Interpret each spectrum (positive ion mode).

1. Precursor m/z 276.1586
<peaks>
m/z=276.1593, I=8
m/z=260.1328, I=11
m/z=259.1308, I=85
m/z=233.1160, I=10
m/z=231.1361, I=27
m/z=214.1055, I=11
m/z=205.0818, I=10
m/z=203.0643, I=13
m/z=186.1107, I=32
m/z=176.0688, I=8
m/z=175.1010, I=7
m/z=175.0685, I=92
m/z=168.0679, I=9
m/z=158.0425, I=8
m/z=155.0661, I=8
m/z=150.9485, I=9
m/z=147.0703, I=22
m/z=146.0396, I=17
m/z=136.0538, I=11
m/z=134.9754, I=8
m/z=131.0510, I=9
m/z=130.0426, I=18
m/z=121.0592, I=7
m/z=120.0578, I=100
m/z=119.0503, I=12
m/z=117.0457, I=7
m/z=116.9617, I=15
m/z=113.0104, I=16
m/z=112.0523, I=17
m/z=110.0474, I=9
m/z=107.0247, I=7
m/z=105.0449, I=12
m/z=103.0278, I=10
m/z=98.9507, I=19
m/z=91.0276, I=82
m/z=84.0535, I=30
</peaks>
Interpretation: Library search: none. No confident formula. Mass differences fit NH3 to 259.1308, CH3NO to 231.1361. Retention time: 0.8 min.

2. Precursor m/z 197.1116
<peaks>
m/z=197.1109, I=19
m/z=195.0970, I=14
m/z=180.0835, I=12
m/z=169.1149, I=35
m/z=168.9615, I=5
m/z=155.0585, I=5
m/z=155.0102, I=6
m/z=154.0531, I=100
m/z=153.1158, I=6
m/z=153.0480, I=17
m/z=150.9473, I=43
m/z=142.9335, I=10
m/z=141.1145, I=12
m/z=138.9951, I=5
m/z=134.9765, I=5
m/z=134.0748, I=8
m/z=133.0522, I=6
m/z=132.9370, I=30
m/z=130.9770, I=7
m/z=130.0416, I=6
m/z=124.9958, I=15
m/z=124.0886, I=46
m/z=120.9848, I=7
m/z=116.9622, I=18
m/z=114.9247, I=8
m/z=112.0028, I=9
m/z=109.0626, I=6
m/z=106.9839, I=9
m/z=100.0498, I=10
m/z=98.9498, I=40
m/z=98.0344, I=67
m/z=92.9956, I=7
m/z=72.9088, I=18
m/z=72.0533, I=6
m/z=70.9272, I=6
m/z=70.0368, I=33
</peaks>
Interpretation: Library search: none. No confident formula. Mass differences fit NH3 to 180.0835. Retention time: 0.9 min.

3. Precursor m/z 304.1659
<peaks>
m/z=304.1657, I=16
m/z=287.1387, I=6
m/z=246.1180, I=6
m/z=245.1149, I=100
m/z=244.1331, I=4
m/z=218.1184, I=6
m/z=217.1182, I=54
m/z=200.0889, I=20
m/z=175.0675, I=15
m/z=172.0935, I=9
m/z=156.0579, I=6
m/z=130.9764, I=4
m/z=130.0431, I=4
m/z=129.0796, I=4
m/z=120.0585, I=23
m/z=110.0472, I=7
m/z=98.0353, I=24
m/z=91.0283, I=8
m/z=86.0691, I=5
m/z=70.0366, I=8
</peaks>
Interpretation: Reads as magnesium adduct ion (MgC14H29O3Cl+). Retention time: 1.0 min.

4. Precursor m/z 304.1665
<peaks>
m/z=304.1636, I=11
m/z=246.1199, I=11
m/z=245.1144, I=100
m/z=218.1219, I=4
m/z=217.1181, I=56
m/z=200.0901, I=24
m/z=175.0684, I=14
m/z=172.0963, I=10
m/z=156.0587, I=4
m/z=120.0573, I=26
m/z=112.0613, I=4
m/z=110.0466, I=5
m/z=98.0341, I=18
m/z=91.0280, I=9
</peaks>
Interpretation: Reads as magnesium adduct ion (MgC14H29O3Cl+). Retention time: 1.0 min.

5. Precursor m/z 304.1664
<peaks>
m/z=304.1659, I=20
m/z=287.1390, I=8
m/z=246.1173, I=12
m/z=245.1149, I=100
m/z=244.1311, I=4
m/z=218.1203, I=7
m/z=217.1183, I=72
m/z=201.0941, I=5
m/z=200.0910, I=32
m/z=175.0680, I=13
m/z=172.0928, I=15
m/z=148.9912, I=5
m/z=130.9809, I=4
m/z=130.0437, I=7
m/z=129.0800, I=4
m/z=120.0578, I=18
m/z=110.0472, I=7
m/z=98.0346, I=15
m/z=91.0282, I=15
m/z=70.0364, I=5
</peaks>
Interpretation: Reads as magnesium adduct ion (MgC14H29O3Cl+). Retention time: 1.0 min.

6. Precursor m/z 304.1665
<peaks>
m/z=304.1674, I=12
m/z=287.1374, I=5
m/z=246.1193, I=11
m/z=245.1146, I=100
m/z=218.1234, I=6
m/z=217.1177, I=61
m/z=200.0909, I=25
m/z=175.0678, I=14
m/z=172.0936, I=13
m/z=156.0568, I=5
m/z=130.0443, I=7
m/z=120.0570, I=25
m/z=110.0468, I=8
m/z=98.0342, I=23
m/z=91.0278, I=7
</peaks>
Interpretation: Reads as magnesium adduct ion (MgC14H29O3Cl+). Retention time: 1.0 min.

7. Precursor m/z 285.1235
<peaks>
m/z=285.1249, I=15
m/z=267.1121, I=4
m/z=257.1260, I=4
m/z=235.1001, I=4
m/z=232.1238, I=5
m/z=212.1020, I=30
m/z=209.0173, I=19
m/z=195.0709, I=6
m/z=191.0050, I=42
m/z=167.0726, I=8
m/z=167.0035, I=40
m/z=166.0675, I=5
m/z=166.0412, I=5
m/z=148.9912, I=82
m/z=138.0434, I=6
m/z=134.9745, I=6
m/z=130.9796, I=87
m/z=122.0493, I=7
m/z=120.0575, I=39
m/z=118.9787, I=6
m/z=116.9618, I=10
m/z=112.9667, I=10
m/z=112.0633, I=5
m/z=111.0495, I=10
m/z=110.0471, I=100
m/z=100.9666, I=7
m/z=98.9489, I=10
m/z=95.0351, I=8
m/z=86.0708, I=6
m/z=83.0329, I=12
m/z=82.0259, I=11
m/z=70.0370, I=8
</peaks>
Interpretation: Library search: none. No confident formula. By mass alone: 95.0351 C3H3N4+, 86.0708 C3H8N3+. Retention time: 1.1 min.

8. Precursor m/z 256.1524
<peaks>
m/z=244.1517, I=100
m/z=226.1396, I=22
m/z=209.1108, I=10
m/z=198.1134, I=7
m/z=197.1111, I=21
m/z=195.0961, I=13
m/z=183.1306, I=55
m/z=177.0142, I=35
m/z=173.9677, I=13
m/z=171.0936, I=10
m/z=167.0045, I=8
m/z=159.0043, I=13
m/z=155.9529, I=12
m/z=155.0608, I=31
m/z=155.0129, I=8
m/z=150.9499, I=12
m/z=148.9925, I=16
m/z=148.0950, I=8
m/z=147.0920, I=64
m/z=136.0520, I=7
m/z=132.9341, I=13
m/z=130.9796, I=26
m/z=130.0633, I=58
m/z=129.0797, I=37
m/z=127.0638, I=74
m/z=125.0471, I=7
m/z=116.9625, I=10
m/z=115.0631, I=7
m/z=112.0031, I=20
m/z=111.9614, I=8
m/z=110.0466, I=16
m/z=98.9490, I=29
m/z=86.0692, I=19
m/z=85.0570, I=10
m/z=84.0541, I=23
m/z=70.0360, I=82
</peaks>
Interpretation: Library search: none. No confident formula. By mass alone: 147.0920 C9H11N2+. Retention time: 1.1 min.

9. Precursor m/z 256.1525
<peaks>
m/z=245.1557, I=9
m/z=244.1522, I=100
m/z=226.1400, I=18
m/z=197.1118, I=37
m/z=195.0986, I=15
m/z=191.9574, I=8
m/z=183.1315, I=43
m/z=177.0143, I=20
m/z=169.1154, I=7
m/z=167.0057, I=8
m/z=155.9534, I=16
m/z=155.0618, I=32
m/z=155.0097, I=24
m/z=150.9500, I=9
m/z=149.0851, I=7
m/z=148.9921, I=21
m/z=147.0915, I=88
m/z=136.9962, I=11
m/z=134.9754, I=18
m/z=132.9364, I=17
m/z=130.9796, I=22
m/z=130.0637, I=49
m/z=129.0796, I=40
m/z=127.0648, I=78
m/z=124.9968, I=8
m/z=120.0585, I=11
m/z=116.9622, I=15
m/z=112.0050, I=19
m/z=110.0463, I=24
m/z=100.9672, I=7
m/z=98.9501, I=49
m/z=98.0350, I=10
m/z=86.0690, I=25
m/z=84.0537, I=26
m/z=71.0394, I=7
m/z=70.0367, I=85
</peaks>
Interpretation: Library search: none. No confident formula. By mass alone: 147.0915 C9H11N2+. Retention time: 1.1 min.

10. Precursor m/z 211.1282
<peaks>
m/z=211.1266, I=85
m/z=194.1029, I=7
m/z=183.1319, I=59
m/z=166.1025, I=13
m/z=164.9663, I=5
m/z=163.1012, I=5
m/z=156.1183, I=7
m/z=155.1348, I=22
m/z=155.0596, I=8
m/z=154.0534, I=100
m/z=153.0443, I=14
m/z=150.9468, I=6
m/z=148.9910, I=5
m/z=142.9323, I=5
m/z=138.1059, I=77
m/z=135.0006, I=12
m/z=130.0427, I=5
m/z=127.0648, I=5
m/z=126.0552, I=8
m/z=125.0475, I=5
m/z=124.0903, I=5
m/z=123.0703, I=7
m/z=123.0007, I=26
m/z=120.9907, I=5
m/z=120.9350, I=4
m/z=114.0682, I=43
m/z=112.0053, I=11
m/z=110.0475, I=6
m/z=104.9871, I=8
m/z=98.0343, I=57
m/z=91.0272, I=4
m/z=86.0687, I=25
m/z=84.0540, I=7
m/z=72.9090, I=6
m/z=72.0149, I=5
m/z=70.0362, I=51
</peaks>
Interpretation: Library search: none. No confident formula. Mass differences fit CO to 183.1319. Retention time: 1.3 min.

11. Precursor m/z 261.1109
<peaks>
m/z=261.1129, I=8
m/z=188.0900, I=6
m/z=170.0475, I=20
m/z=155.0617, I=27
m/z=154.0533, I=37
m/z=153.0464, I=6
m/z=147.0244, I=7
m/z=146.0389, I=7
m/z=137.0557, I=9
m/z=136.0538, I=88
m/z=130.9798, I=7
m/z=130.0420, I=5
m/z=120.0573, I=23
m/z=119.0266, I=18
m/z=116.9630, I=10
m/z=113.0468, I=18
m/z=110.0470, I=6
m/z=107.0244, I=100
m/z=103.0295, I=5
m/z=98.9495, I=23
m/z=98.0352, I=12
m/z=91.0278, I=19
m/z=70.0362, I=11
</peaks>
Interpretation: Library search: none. No confident formula. Mass differences fit C3H9NO2 to 170.0475. By mass alone: 98.0352 C3H4N3O+. Retention time: 1.3 min.

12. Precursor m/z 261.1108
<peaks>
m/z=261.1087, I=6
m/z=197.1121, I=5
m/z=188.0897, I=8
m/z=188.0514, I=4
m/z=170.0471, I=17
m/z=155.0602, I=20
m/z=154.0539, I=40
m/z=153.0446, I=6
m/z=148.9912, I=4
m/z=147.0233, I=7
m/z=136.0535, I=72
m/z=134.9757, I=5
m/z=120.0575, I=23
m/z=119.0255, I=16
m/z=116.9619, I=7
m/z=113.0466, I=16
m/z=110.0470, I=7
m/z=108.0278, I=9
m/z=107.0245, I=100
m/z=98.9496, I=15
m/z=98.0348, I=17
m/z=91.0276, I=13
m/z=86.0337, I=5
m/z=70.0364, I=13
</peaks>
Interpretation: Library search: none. No confident formula. Mass differences fit C3H9NO2 to 170.0471. By mass alone: 98.0348 C3H4N3O+. Retention time: 1.4 min.

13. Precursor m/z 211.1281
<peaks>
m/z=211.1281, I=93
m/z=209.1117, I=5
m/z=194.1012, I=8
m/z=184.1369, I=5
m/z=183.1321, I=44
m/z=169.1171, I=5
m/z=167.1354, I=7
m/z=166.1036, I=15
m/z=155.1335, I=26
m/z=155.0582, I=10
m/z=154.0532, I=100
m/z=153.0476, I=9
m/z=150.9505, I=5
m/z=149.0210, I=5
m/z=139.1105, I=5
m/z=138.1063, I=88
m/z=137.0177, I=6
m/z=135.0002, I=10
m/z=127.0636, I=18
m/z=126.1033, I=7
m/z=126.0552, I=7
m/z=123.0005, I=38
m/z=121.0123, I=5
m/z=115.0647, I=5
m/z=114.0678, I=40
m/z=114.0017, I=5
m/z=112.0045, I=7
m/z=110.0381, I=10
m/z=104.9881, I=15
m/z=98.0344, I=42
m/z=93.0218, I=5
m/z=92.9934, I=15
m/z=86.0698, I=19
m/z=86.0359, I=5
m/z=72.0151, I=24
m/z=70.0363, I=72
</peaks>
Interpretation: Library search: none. No confident formula. Mass differences fit CO to 183.1321. By mass alone: 98.0344 C3H4N3O+. Retention time: 1.4 min.

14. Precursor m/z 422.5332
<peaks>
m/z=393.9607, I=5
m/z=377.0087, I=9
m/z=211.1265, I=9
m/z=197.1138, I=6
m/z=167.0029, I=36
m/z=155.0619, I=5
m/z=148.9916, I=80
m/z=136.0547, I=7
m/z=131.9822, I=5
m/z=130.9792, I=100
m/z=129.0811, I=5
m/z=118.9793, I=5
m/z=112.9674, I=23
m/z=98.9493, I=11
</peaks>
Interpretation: Likely inorganic or metal-containing ion. Retention time: 1.4 min.

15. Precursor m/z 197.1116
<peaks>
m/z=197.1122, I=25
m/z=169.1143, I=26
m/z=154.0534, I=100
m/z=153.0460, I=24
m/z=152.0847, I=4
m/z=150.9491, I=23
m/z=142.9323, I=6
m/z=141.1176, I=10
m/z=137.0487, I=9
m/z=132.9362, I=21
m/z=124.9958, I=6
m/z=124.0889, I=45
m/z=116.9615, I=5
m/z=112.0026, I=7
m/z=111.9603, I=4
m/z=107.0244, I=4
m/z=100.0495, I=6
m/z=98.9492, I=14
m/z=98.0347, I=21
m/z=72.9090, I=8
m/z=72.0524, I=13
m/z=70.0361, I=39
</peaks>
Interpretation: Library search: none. No confident formula. Retention time: 1.4 min.

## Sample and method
Organism: Staphylococcus sp.
Mass spectrometer: impact HD
Preparation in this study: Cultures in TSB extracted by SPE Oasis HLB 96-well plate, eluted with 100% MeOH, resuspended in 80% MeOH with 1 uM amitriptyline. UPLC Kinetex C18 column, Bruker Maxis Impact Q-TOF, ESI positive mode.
Extract: SPE HLB, 100% MeOH elution
Material: culture extract of skin isolate
Medium: TSB
Setting: human skin isolate
Data set: Human Skin Microbiome Isolates
Accession: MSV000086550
